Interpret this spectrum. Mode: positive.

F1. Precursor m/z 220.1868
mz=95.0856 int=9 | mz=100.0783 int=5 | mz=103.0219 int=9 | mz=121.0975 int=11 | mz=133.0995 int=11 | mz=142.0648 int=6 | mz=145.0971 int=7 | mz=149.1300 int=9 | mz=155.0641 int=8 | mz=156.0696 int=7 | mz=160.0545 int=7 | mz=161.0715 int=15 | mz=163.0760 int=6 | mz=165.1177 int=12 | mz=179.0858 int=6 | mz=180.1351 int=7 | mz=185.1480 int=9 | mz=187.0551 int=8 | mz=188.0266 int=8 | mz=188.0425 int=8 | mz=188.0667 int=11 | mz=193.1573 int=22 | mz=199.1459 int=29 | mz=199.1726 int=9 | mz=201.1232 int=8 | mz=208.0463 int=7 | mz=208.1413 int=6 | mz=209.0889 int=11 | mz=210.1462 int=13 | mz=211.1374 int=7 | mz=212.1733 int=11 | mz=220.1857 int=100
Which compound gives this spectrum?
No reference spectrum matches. No formula scored well. tR 233 s.

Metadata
Source: Mus musculus
MS platform: maXis
Study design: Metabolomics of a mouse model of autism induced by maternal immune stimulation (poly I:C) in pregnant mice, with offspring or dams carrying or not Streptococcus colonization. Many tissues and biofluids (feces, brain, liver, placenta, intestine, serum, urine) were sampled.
Preparation in this study: Tissue and biofluid extracts analysed by LC-MS/MS on a Bruker maXis qTOF; dilution series and pooled mixes included as quality controls.
Material: feces
Treatment: saline, Streptococcus
Dataset: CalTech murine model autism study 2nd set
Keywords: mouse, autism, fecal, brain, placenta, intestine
